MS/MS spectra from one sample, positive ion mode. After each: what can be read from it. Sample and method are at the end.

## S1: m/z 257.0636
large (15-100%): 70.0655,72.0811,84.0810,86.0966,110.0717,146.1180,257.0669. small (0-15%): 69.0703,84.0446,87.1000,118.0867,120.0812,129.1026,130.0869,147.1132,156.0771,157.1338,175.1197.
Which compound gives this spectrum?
Fragments with one fitting formula: 110.0717 C5H8N3+, 84.0446 C4H6NO+, 70.0655 C4H8N+, 69.0703 C5H9+. Formula: undetermined. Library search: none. Elutes at 1.8 min.

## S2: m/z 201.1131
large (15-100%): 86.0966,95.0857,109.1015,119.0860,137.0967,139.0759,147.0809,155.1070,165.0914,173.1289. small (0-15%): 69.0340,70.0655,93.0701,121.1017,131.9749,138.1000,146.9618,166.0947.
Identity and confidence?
Losses from the precursor: 2 H2O to 165.0914, CH2O2 to 155.1070, 3 H2O to 147.0809, CH2O2 + H2O to 137.0967. Fragments with one fitting formula: 155.1070 C9H15O2+, 139.0759 C8H11O2+, 137.0967 C9H13O+, 121.1017 C9H13+, 109.1015 C8H13+, 95.0857 C7H11+, 93.0701 C7H9+, 70.0655 C4H8N+, 69.0340 C4H5O+. Formula: undetermined. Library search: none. Elutes at 2.2 min.

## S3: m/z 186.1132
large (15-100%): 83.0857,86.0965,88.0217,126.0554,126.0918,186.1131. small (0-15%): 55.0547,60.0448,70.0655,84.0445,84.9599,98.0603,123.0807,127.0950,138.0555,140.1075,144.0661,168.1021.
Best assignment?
C9H16NO3+; most likely C9H15NO3 as [M+H]+. No structure assigned. Estimated probability 0.88. Elutes at 2.2 min.
Peaks: m/z 186.1131 precursor | m/z 168.1021 C9H14NO2+ (H2O lost) | m/z 144.0661 C6H10NO3+ (C3H6 lost) | m/z 140.1075 C8H14NO+ (CH2O2 lost) | m/z 138.0555 C7H8NO2+ (C2H8O lost) | m/z 126.0918 C7H12NO+ (C2H4O2 lost) | m/z 126.0554 C6H8NO2+ (C3H8O lost) | m/z 123.0807 C8H11O+ (CH5NO2 lost) | m/z 98.0603 C5H8NO+ (C4H8O2 lost) | m/z 86.0965 C5H12N+ (C4H4O3 lost) | m/z 84.0445 C4H6NO+ (C5H10O2 lost) | m/z 83.0857 C6H11+ (C3H5NO3 lost) | m/z 70.0655 C4H8N+ (C5H8O3 lost) | m/z 60.0448 C2H6NO+ (C7H10O2 lost) | m/z 55.0547 C4H7+ (C5H9NO3 lost)

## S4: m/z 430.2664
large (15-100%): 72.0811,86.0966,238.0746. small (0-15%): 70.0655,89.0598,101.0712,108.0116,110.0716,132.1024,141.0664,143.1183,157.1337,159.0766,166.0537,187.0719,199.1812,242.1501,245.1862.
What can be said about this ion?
C19H36N5O6+; most likely C19H35N5O6 as [M+H]+. No structure assigned. Estimated probability 0.74. Elutes at 2.3 min.
Peaks: m/z 245.1862 C12H25N2O3+ (C7H11N3O3 lost) | m/z 242.1501 C11H20N3O3+ (C8H16N2O3 lost) | m/z 199.1812 C11H23N2O+ | m/z 187.0719 C7H11N2O4+ | m/z 159.0766 C6H11N2O3+ | m/z 157.1337 C8H17N2O+ | m/z 143.1183 C7H15N2O+ | m/z 141.0664 C6H9N2O2+ | m/z 132.1024 C6H14NO2+ | m/z 110.0716 C5H8N3+ | m/z 101.0712 C4H9N2O+ | m/z 89.0598 C4H9O2+ | m/z 86.0966 C5H12N+ | m/z 72.0811 C4H10N+ | m/z 70.0655 C4H8N+

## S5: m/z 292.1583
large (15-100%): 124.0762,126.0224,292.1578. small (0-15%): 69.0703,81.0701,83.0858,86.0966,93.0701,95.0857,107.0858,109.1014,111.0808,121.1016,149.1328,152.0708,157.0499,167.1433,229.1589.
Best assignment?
A weak lead: FA 11:1 amide of taurine, C13H25NO4S, [M+H]+. Estimated probability 0.76. Elutes at 2.5 min.
Peaks: m/z 292.1578 precursor | m/z 167.1433 C11H19O+ (C2H7NO3S lost) | m/z 157.0499 C7H9O4+ (C6H17NS lost) | m/z 152.0708 C8H10NO2+ (C5H16O2S lost) | m/z 149.1328 C11H17+ (C2H9NO4S lost) | m/z 126.0224 C2H8NO3S+ (C11H18O lost) | m/z 124.0762 C7H10NO+ (C6H16O3S lost) | m/z 121.1016 C9H13+ (C4H13NO4S lost) | m/z 111.0808 C7H11O+ (C6H15NO3S lost) | m/z 109.1014 C8H13+ (C5H13NO4S lost) | m/z 107.0858 C8H11+ (C5H15NO4S lost) | m/z 95.0857 C7H11+ (C6H15NO4S lost) | m/z 93.0701 C7H9+ (C6H17NO4S lost) | m/z 86.0966 C5H12N+ | m/z 83.0858 C6H11+ | m/z 81.0701 C6H9+ | m/z 69.0703 C5H9+

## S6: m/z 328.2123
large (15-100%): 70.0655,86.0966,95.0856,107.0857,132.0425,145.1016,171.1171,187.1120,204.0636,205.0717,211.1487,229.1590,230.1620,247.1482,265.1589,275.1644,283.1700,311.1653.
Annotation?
Fragments with one fitting formula: 107.0857 C8H11+, 95.0856 C7H11+, 86.0966 C5H12N+, 70.0655 C4H8N+. Formula: undetermined. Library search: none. Elutes at 2.6 min.

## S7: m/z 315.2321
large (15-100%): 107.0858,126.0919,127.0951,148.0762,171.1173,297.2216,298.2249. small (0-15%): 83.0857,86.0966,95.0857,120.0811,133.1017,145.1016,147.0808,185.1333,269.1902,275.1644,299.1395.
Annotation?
Losses from the precursor: H2O to 297.2216. Fragments with one fitting formula: 171.1173 C13H15+, 145.1016 C11H13+, 133.1017 C10H13+, 107.0858 C8H11+, 95.0857 C7H11+, 86.0966 C5H12N+, 83.0857 C6H11+. Formula: undetermined. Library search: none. Elutes at 2.8 min.

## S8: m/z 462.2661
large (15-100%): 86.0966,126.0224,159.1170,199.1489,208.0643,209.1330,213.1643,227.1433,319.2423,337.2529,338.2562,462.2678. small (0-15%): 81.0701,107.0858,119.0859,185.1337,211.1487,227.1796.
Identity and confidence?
Tentative composition C26H40NO4S+. Possibly formed in the source. Estimated probability 0.64. Elutes at 3.0 min.
Peaks: m/z 462.2678 precursor | m/z 337.2529 C24H33O+ (C2H7NO3S lost) | m/z 319.2423 C24H31+ (C2H9NO4S lost) | m/z 227.1796 C17H23+ | m/z 227.1433 C16H19O+ | m/z 213.1643 C16H21+ | m/z 211.1487 C16H19+ | m/z 209.1330 C16H17+ | m/z 208.0643 C7H14NO4S+ | m/z 199.1489 C15H19+ | m/z 185.1337 C14H17+ | m/z 159.1170 C12H15+ | m/z 126.0224 C2H8NO3S+ | m/z 119.0859 C9H11+ | m/z 107.0858 C8H11+ | m/z 86.0966 C5H12N+ | m/z 81.0701 C6H9+

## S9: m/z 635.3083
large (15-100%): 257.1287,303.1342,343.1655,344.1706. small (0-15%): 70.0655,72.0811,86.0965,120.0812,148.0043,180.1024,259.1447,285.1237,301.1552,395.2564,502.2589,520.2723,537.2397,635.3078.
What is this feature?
Tentative composition C34H43N4O8+. The call may need more than this one scan. Estimated probability 0.52. Elutes at 3.0 min.
Peaks: m/z 635.3078 precursor | m/z 343.1655 C19H23N2O4+ | m/z 303.1342 C16H19N2O4+ | m/z 285.1237 C16H17N2O3+ | m/z 257.1287 C15H17N2O2+ | m/z 180.1024 C10H14NO2+ | m/z 86.0965 C5H12N+

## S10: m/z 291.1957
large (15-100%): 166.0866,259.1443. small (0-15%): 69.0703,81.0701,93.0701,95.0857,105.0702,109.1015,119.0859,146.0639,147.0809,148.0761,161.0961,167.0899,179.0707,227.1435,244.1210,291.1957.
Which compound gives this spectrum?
Tentative composition C18H27O3+. Some main peaks are unassigned, so the spectrum may be mixed. Elutes at 3.0 min.

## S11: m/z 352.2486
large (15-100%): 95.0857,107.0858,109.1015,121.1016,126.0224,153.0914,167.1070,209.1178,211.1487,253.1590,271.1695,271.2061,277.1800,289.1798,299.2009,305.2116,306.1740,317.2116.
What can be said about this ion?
Composition C20H34NO4+; not identified further. A better scan would help confirm this. Estimated probability 0.97. Elutes at 3.2 min.
Peaks: m/z 317.2116 C20H29O3+ (H2O + NH3 lost) | m/z 305.2116 C19H29O3+ (CH5NO lost) | m/z 299.2009 C20H27O2+ (2 H2O + NH3 lost) | m/z 289.1798 C18H25O3+ (C2H9NO lost) | m/z 277.1800 C17H25O3+ (C3H9NO lost) | m/z 271.2061 C19H27O+ (CH7NO3 lost) | m/z 271.1695 C18H23O2+ (C2H11NO2 lost) | m/z 253.1590 C18H21O+ (C2H13NO3 lost) | m/z 209.1178 C12H17O3+ (C8H17NO lost) | m/z 167.1070 C10H15O2+ (C10H19NO2 lost) | m/z 153.0914 C9H13O2+ (C11H21NO2 lost) | m/z 121.1016 C9H13+ | m/z 109.1015 C8H13+ | m/z 107.0858 C8H11+ | m/z 95.0857 C7H11+

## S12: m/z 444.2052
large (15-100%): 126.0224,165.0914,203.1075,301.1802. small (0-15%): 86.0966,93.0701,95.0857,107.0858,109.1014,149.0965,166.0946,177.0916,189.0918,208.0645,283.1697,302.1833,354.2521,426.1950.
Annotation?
Tentative composition C21H34NO7S+. This ion alone may not settle the call. Estimated probability 0.83. Elutes at 3.3 min.
Peaks: m/z 426.1950 C21H32NO6S+ (H2O lost) | m/z 301.1802 C19H25O3+ (C2H9NO4S lost) | m/z 283.1697 C19H23O2+ (C2H11NO5S lost) | m/z 208.0645 C7H14NO4S+ | m/z 203.1075 C13H15O2+ | m/z 189.0918 C12H13O2+ | m/z 177.0916 C11H13O2+ | m/z 165.0914 C10H13O2+ | m/z 149.0965 C10H13O+ | m/z 126.0224 C2H8NO3S+ | m/z 109.1014 C8H13+ | m/z 107.0858 C8H11+ | m/z 95.0857 C7H11+ | m/z 93.0701 C7H9+ | m/z 86.0966 C5H12N+

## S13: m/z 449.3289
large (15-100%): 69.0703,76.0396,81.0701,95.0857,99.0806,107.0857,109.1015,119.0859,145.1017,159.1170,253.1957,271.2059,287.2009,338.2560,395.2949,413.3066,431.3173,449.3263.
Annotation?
Composition C27H45O5+; not identified further. Likely class: Steroids and steroid derivatives. A better scan would help confirm this. Estimated probability 0.92. Elutes at 3.3 min.
Peaks: m/z 449.3263 precursor | m/z 431.3173 C27H43O4+ (H2O lost) | m/z 413.3066 C27H41O3+ (2 H2O lost) | m/z 395.2949 C27H39O2+ (3 H2O lost) | m/z 287.2009 C19H27O2+ (C8H18O3 lost) | m/z 271.2059 C19H27O+ (C8H18O4 lost) | m/z 159.1170 C12H15+ | m/z 145.1017 C11H13+ | m/z 119.0859 C9H11+ | m/z 109.1015 C8H13+ | m/z 107.0857 C8H11+ | m/z 99.0806 C6H11O+ | m/z 95.0857 C7H11+ | m/z 81.0701 C6H9+ | m/z 69.0703 C5H9+

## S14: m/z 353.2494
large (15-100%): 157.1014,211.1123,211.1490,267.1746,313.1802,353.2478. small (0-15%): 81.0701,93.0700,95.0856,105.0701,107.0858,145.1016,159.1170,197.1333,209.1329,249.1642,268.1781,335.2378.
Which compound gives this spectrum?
Tentative composition C24H33O2+. Possibly formed in the source. Estimated probability 0.79. Elutes at 3.4 min.
Peaks: m/z 353.2478 precursor | m/z 335.2378 C24H31O+ (H2O lost) | m/z 267.1746 C19H23O+ (C5H10O lost) | m/z 249.1642 C19H21+ (C5H12O2 lost) | m/z 211.1490 C16H19+ (C8H14O2 lost) | m/z 211.1123 C15H15O+ (C9H18O lost) | m/z 209.1329 C16H17+ (C8H16O2 lost) | m/z 197.1333 C15H17+ (C9H16O2 lost) | m/z 159.1170 C12H15+ (C12H18O2 lost) | m/z 157.1014 C12H13+ (C12H20O2 lost) | m/z 145.1016 C11H13+ | m/z 107.0858 C8H11+ | m/z 105.0701 C8H9+ | m/z 95.0856 C7H11+ | m/z 93.0700 C7H9+ | m/z 81.0701 C6H9+

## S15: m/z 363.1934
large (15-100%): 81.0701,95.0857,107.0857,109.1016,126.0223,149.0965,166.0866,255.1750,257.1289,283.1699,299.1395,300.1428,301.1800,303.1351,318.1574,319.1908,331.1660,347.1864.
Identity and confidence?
Probably not a sample metabolite as such: calcium adduct ion, CaC16H32N2O3Na+. Estimated probability 0.52. Elutes at 3.6 min.

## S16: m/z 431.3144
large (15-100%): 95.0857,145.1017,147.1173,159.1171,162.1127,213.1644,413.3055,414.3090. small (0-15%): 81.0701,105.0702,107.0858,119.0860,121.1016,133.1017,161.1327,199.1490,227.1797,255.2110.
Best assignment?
C27H43O4+; most likely C27H46O6 as [M+H-2H2O]+. No structure assigned. Likely class: Steroids and steroid derivatives. Estimated probability 0.72. Elutes at 3.7 min.
Possible structures (probability): CC(CCCC(C)(O)C(=O)O)C1CCC2C3C(O)CC4CC(O)CCC4(C)C3CC(O)C12C as [M+H-2H2O]+ (12%) | CC(=CCCC(C)C1CCC2C3C(O)CC4CC(O)CCC4(C)C3CC(O)C12C)C(=O)O as [M+H-H2O]+ (4%) | CC(CCC(O)C(C)C(=O)O)C1CCC2C3C(O)CC4CC(O)CCC4(C)C3CC(O)C12C as [M+H-2H2O]+ (3%) | other (81%)
Peaks: m/z 413.3055 C27H41O3+ (H2O lost) | m/z 255.2110 C19H27+ (C8H16O4 lost) | m/z 227.1797 C17H23+ | m/z 213.1644 C16H21+ | m/z 199.1490 C15H19+ | m/z 161.1327 C12H17+ | m/z 159.1171 C12H15+ | m/z 147.1173 C11H15+ | m/z 145.1017 C11H13+ | m/z 133.1017 C10H13+ | m/z 121.1016 C9H13+ | m/z 119.0860 C9H11+ | m/z 107.0858 C8H11+ | m/z 105.0702 C8H9+ | m/z 95.0857 C7H11+ | m/z 81.0701 C6H9+

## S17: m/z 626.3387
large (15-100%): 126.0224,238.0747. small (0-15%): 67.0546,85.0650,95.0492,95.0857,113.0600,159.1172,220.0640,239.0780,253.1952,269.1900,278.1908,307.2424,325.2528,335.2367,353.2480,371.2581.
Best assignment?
Fragments with one fitting formula: 113.0600 C6H9O2+, 95.0492 C6H7O+, 85.0650 C5H9O+, 67.0546 C5H7+. Formula: undetermined. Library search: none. Elutes at 3.7 min.

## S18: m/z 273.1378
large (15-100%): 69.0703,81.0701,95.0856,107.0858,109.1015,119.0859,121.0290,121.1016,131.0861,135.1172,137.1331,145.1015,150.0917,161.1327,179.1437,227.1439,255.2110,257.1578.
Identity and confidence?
Fragments with one fitting formula: 161.1327 C12H17+, 150.0917 C9H12NO+, 145.1015 C11H13+, 137.1331 C10H17+, 135.1172 C10H15+, 131.0861 C10H11+, 121.1016 C9H13+, 119.0859 C9H11+, 109.1015 C8H13+, 107.0858 C8H11+, 95.0856 C7H11+, 81.0701 C6H9+, 69.0703 C5H9+. Formula: undetermined. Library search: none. Elutes at 4.0 min.

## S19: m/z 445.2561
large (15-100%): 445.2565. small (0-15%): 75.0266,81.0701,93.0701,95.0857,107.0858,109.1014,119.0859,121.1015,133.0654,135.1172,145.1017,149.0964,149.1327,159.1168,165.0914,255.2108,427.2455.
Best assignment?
Tentative composition C24H38NaO6+. Estimated probability 0.78. Elutes at 4.2 min.
Peaks: m/z 445.2565 precursor | m/z 427.2455 C24H36NaO5+ (H2O lost) | m/z 255.2108 C19H27+ (C5H11NaO6 lost) | m/z 165.0914 C10H13O2+ | m/z 159.1168 C12H15+ | m/z 149.1327 C11H17+ | m/z 149.0964 C10H13O+ | m/z 145.1017 C11H13+ | m/z 135.1172 C10H15+ | m/z 133.0654 C9H9O+ | m/z 121.1015 C9H13+ | m/z 119.0859 C9H11+ | m/z 109.1014 C8H13+ | m/z 107.0858 C8H11+ | m/z 95.0857 C7H11+ | m/z 93.0701 C7H9+ | m/z 81.0701 C6H9+

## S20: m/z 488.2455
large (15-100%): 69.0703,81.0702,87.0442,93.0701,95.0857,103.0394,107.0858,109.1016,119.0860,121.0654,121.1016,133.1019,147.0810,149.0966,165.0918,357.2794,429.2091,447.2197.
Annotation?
Fragments with one fitting formula: 165.0918 C10H13O2+, 149.0966 C10H13O+, 133.1019 C10H13+, 121.1016 C9H13+, 121.0654 C8H9O+, 119.0860 C9H11+, 109.1016 C8H13+, 107.0858 C8H11+, 103.0394 C4H7O3+, 95.0857 C7H11+, 93.0701 C7H9+, 87.0442 C4H7O2+, 81.0702 C6H9+, 69.0703 C5H9+. Tentative formulas, best first: C27H38NO5S+ (100% of fragment height). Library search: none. Elutes at 4.4 min.

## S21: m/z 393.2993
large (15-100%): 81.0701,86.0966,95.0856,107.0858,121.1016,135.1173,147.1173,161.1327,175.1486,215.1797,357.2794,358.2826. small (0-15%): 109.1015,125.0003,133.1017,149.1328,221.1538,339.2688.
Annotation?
Losses from the precursor: 2 H2O to 357.2794, 3 H2O to 339.2688. Fragments with one fitting formula: 161.1327 C12H17+, 149.1328 C11H17+, 147.1173 C11H15+, 135.1173 C10H15+, 133.1017 C10H13+, 121.1016 C9H13+, 109.1015 C8H13+, 107.0858 C8H11+, 95.0856 C7H11+, 86.0966 C5H12N+, 81.0701 C6H9+. Formula: undetermined. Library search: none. Elutes at 4.9 min.

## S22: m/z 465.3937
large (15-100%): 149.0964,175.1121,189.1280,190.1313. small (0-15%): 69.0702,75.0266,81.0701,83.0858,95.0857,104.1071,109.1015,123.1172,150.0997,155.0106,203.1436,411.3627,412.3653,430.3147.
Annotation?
C29H53O4+; most likely C29H52O4 as [M+H]+. No structure assigned. Estimated probability 0.75. Elutes at 5.1 min.
Peaks: m/z 411.3627 C29H47O+ (3 H2O lost) | m/z 203.1436 C14H19O+ | m/z 189.1280 C13H17O+ | m/z 175.1121 C12H15O+ | m/z 149.0964 C10H13O+ | m/z 109.1015 C8H13+ | m/z 95.0857 C7H11+ | m/z 83.0858 C6H11+ | m/z 81.0701 C6H9+ | m/z 69.0702 C5H9+

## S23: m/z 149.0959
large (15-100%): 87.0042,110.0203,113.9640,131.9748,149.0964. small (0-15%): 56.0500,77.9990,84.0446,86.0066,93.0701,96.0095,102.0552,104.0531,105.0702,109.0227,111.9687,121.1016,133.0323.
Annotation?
Composition C10H13O+; not identified further. Possibly formed in the source. Some main peaks are unassigned, so the spectrum may be mixed. Elutes at 5.1 min.

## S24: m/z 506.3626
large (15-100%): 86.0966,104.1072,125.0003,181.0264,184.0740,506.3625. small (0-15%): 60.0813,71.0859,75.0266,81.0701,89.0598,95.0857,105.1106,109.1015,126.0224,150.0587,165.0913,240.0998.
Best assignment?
C26H53NO6P+; most likely C26H52NO6P as [M+H]+. No structure assigned. Likely class: Glycerophospholipids. Estimated probability 0.91. Elutes at 5.3 min.
Peaks: m/z 506.3625 precursor | m/z 240.0998 C8H19NO5P+ | m/z 184.0740 C5H15NO4P+ | m/z 181.0264 C5H10O5P+ | m/z 165.0913 C10H13O2+ | m/z 125.0003 C2H6O4P+ | m/z 109.1015 C8H13+ | m/z 104.1072 C5H14NO+ | m/z 95.0857 C7H11+ | m/z 86.0966 C5H12N+ | m/z 81.0701 C6H9+ | m/z 60.0813 C3H10N+

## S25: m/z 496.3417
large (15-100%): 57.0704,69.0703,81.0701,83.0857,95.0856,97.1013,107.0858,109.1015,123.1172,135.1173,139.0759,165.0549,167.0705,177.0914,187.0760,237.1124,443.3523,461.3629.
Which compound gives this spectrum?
Tentative composition C24H51NO7P+. A better scan would help confirm this. Estimated probability 0.83. Elutes at 5.6 min.
Peaks: m/z 237.1124 C13H17O4+ | m/z 187.0760 C12H11O2+ | m/z 177.0914 C11H13O2+ | m/z 167.0705 C9H11O3+ | m/z 165.0549 C9H9O3+ | m/z 139.0759 C8H11O2+ | m/z 135.1173 C10H15+ | m/z 123.1172 C9H15+ | m/z 109.1015 C8H13+ | m/z 107.0858 C8H11+ | m/z 97.1013 C7H13+ | m/z 95.0856 C7H11+ | m/z 83.0857 C6H11+ | m/z 81.0701 C6H9+ | m/z 69.0703 C5H9+ | m/z 57.0704 C4H9+

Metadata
Sample origin: Mus musculus
Acquired on: Q-Exactive
Material: feces
Dataset: assorted dataset
Tags: hypoxia atherosclerosis sleep apnea
